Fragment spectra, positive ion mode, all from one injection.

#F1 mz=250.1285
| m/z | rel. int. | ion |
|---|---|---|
| 98.0627 | 98 |  |
| 126.0561 | 509 | C6H8NO2+ |
| 132.1035 | 102 |  |
| 133.0283 | 110 | C8H5O2+ |
| 138.0533 | 224 |  |
| 144.0656 | 490 | C6H10NO3+ |
| 150.0574 | 110 |  |
| 168.0634 | 133 |  |
| 169.0653 | 81 |  |
| 186.0770 | 418 | C8H12NO4+ (loss of C2H8O2) |
| 204.0876 | 999 | C8H14NO5+ (loss of C2H6O) |
| 205.0957 | 90 |  |
| 232.0630 | 148 |  |
| 250.1254 | 169 |  |
-> [M+H]+ of C10H19NO6; best candidate, uncertain: CCOC1OC(CO)C(O)C(O)C1NC(C)=O. Class: Organooxygen compounds. Estimated probability 0.57. Eluted at 0.6 min.
Ranked candidates for C10H19NO6 [M+H]+: CCOC1OC(CO)C(O)C(O)C1NC(C)=O (57%) | not listed (43%)

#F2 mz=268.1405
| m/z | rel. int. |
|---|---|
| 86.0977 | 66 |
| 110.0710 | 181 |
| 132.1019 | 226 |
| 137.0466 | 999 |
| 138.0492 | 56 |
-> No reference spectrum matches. Candidate ion formulas, none certain: C11H18N5O3+ (score 0.39, explains 56%). By mass alone: 110.0710 C5H8N3+. Often a marker: 110.0710 (histidine immonium); isomers are possible. Eluted at 0.5 min.

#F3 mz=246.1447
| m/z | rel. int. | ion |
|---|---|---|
| 86.0982 | 133 |  |
| 113.0359 | 131 | C4H5N2O2+ |
| 118.0877 | 106 |  |
| 171.1104 | 145 |  |
| 183.1134 | 302 | C9H15N2O2+ (loss of CH5NO2) |
| 211.1026 | 72 |  |
| 228.1343 | 416 | C10H18N3O3+ (loss of H2O) |
| 229.1181 | 999 | C10H17N2O4+ (loss of NH3) |
| 246.1445 | 303 | C10H20N3O4+ (precursor) |
-> Ion C10H20N3O4+, likely [M+H]+ of C10H19N3O4; structure open. Class: Carboxylic acids and derivatives. A better scan would help confirm this. Estimated probability 0.77. Eluted at 0.6 min.
Ranked candidates for C10H19N3O4 [M+H]+: Asparaginyl-Isoleucine, CCC(C)C(NC(=O)C(N)CC(N)=O)C(=O)O (19%) | not listed (81%)

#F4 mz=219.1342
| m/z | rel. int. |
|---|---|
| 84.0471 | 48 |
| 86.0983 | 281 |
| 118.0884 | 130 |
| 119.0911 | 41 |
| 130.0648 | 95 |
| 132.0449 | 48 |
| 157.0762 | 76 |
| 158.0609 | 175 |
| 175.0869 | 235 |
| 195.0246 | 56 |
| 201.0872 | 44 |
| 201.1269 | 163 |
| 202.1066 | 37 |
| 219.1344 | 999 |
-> Tentative composition C9H19N2O4+. Eluted at 0.5 min.

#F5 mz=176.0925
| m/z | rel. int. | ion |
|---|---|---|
| 84.0461 | 219 |  |
| 85.0289 | 24 | C4H5O2+ (loss of C3H9NO2) |
| 102.0564 | 17 |  |
| 113.0719 | 19 |  |
| 118.0856 | 64 |  |
| 129.1014 | 68 |  |
| 130.0507 | 396 | C5H8NO3+ (loss of C2H6O) |
| 130.0868 | 319 | C6H12NO2+ (loss of CH2O2) |
| 131.0534 | 36 |  |
| 131.0899 | 21 |  |
| 158.0843 | 38 |  |
| 159.0681 | 97 |  |
| 176.0920 | 999 | C7H14NO4+ (precursor) |
-> [M+H]+ of C7H13NO4; best candidate, uncertain: Poly(gamma-ethyl L-glutamate), CCOC(=O)CCC(N)C(=O)O. Class: Carboxylic acids and derivatives. A better scan would help confirm this. Estimated probability 0.60. Eluted at 0.5 min.
Ranked candidates for C7H13NO4 [M+H]+: Poly(gamma-ethyl L-glutamate), CCOC(=O)CCC(N)C(=O)O (60%) | not listed (40%)

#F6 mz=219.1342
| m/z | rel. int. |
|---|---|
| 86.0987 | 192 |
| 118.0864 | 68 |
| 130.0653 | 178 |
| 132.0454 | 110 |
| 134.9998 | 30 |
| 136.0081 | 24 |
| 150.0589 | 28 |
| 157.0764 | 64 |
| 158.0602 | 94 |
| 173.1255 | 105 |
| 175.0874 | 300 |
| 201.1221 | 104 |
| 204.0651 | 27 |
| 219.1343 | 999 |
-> Tentative composition C9H19N2O4+. Eluted at 0.5 min.

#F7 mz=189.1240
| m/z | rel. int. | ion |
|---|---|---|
| 84.0828 | 29 |  |
| 86.0989 | 37 |  |
| 118.0876 | 457 | C5H12NO2+ (loss of C3H5NO) |
| 119.0872 | 21 |  |
| 126.0966 | 29 |  |
| 130.0489 | 52 |  |
| 130.0864 | 76 | C6H12NO2+ (loss of C2H5NO) |
| 143.1195 | 189 |  |
| 147.1127 | 97 | C6H15N2O2+ (loss of C2H2O) |
| 166.0869 | 27 |  |
| 171.1167 | 39 |  |
| 175.1171 | 25 |  |
| 179.0955 | 24 |  |
| 189.1236 | 999 | C8H17N2O3+ (precursor) |
-> Ion C8H17N2O3+, likely [M+H]+ of C8H16N2O3; structure open. A better scan would help confirm this. Estimated probability 0.76. Eluted at 0.4 min.
Ranked candidates for C8H16N2O3 [M+H]+: 2-(3-aminopropanoylamino)-3-methylbutanoic acid, CC(C)C(NC(=O)CCN)C(=O)O (13%) | Ala-Val, CC(N)C(=O)NC(C(=O)O)C(C)C (4%) | not listed (83%)

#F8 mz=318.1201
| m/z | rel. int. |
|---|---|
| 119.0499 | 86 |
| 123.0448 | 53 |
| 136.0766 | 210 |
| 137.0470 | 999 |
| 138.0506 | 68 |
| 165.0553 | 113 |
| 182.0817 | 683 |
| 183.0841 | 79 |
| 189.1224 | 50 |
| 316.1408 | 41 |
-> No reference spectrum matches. Candidate ion formulas, none certain: C14H24NO3S2+ (score 0.09, explains 72%). By mass alone: 136.0766 C8H10NO+, 123.0448 C7H7O2+. Often a marker: 136.0766 (tyrosine immonium); isomers are possible. Eluted at 0.4 min.

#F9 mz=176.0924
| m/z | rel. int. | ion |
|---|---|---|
| 84.0457 | 296 |  |
| 118.0876 | 54 | C5H12NO2+ (loss of C2H2O2) |
| 129.1024 | 54 |  |
| 130.0508 | 354 | C5H8NO3+ (loss of C2H6O) |
| 130.0872 | 400 | C6H12NO2+ (loss of CH2O2) |
| 131.0376 | 42 |  |
| 131.0915 | 28 |  |
| 132.0511 | 19 |  |
| 157.0807 | 20 |  |
| 158.0743 | 22 |  |
| 159.0747 | 69 |  |
| 160.0748 | 17 |  |
| 176.0927 | 999 | C7H14NO4+ (precursor) |
-> [M+H]+ of C7H13NO4; best candidate, uncertain: Poly(gamma-ethyl L-glutamate), CCOC(=O)CCC(N)C(=O)O. Class: Carboxylic acids and derivatives. A better scan would help confirm this. Estimated probability 0.54. Eluted at 0.5 min.
Ranked candidates for C7H13NO4 [M+H]+: Poly(gamma-ethyl L-glutamate), CCOC(=O)CCC(N)C(=O)O (54%) | 2-(ethylamino)pentanedioic acid, CCNC(CCC(=O)O)C(=O)O (4%) | 4-amino-5-ethoxy-5-oxopentanoic acid, CCOC(=O)C(N)CCC(=O)O (3%) | not listed (39%)

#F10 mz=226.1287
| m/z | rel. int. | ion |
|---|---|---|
| 84.0459 | 65 |  |
| 85.0299 | 121 |  |
| 86.0991 | 52 |  |
| 89.1081 | 65 |  |
| 91.0413 | 237 | C6H5N+• |
| 97.0291 | 60 | C5H5O2+ |
| 109.0303 | 47 |  |
| 112.0524 | 73 |  |
| 127.0400 | 132 | C6H7O3+ (loss of C2H13NO3) |
| 145.0509 | 460 | C6H9O4+ (loss of C2H11NO2) |
| 163.0600 | 999 | C6H11O5+ (loss of C2H9NO) |
| 164.0600 | 93 |  |
| 209.1010 | 55 |  |
-> Tentative composition C8H20NO6+. A better scan would help confirm this. Estimated probability 0.90. Eluted at 0.5 min.
Ranked candidates for C8H16O6 [M+NH4]+: Eleutheroside C, CCOC1OC(CO)C(O)C(O)C1O (30%) | Ethyl alpha-fructofuranoside, CCOC1(CO)OC(CO)C(O)C1O (5%) | not listed (65%)

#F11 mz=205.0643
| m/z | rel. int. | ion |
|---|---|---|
| 85.0120 | 34 |  |
| 102.0382 | 314 | C4H8NS+ |
| 102.0562 | 195 | C4H8NO2+ |
| 116.0168 | 33 | C4H6NOS+ (loss of C3H7NO2) |
| 126.0559 | 72 | C6H8NO2+ (loss of CH5NOS) |
| 138.0574 | 64 |  |
| 144.0661 | 68 | C6H10NO3+ (loss of CH3NS) |
| 158.1271 | 28 |  |
| 162.0216 | 40 | C5H8NO3S+ (loss of C2H5N) |
| 168.0638 | 32 |  |
| 186.0766 | 65 |  |
| 187.0776 | 34 |  |
| 188.0390 | 104 | C7H10NO3S+ (loss of NH3) |
| 205.0641 | 999 | C7H13N2O3S+ (precursor) |
-> Ion C7H13N2O3S+, likely [M+H]+ of C7H12N2O3S; structure open. A better scan would help confirm this. Estimated probability 0.72. Eluted at 0.6 min.

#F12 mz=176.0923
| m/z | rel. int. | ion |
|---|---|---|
| 84.0460 | 267 |  |
| 85.0277 | 31 |  |
| 102.0567 | 43 |  |
| 104.0729 | 27 |  |
| 113.0663 | 18 |  |
| 118.0864 | 46 | C5H12NO2+ (loss of C2H2O2) |
| 129.1033 | 65 |  |
| 130.0510 | 440 | C5H8NO3+ (loss of C2H6O) |
| 130.0869 | 427 | C6H12NO2+ (loss of CH2O2) |
| 131.0367 | 32 |  |
| 131.0896 | 26 |  |
| 159.0675 | 99 |  |
| 176.0919 | 999 | C7H14NO4+ (precursor) |
-> [M+H]+ of C7H13NO4; best candidate, uncertain: Poly(gamma-ethyl L-glutamate), CCOC(=O)CCC(N)C(=O)O. Class: Carboxylic acids and derivatives. A better scan would help confirm this. Estimated probability 0.54. Eluted at 0.5 min.
Ranked candidates for C7H13NO4 [M+H]+: Poly(gamma-ethyl L-glutamate), CCOC(=O)CCC(N)C(=O)O (54%) | 2-(ethylamino)pentanedioic acid, CCNC(CCC(=O)O)C(=O)O (4%) | 4-amino-5-ethoxy-5-oxopentanoic acid, CCOC(=O)C(N)CCC(=O)O (3%) | not listed (39%)

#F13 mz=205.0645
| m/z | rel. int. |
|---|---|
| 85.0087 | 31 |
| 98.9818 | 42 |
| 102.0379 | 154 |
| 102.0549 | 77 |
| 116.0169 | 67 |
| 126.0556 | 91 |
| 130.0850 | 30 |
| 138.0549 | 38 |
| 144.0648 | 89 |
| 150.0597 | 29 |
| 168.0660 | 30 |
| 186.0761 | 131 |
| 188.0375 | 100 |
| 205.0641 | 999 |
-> Ion C7H13N2O3S+, likely [M+H]+ of C7H12N2O3S; structure open. Eluted at 0.6 min.

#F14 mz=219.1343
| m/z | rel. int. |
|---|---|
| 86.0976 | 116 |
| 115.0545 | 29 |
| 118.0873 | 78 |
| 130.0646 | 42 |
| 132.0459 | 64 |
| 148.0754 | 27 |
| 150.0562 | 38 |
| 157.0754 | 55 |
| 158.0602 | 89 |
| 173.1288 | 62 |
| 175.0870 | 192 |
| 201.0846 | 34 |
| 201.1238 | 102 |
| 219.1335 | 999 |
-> Tentative composition C9H19N2O4+. A better scan would help confirm this. Eluted at 0.5 min.

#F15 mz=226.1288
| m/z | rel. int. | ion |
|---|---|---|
| 83.0607 | 51 |  |
| 85.0295 | 177 | C4H5O2+ |
| 91.0414 | 132 |  |
| 103.0372 | 66 |  |
| 115.0407 | 74 |  |
| 127.0389 | 69 | C6H7O3+ (loss of C2H13NO3) |
| 132.0911 | 49 |  |
| 145.0503 | 448 | C6H9O4+ (loss of C2H11NO2) |
| 163.0598 | 999 | C6H11O5+ (loss of C2H9NO) |
| 164.0672 | 71 |  |
| 165.0611 | 63 |  |
| 180.0868 | 181 | C6H14NO5+ (loss of C2H6O) |
| 209.1135 | 82 |  |
| 226.1277 | 389 | C8H20NO6+ (precursor) |
-> [M+NH4]+ of C8H16O6; a weak lead is Eleutheroside C, CCOC1OC(CO)C(O)C(O)C1O or something close to it. Class: Organooxygen compounds. Estimated probability 0.64. Eluted at 0.5 min.
Ranked candidates for C8H16O6 [M+NH4]+: Eleutheroside C, CCOC1OC(CO)C(O)C(O)C1O (64%) | Ethyl alpha-fructofuranoside, CCOC1(CO)OC(CO)C(O)C1O (6%) | not listed (30%)

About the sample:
Species: Mus musculus
MS platform: maXis
Preparation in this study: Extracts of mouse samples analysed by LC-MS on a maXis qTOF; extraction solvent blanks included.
Genotype: wild type
Model: MUP-uPA
Dataset: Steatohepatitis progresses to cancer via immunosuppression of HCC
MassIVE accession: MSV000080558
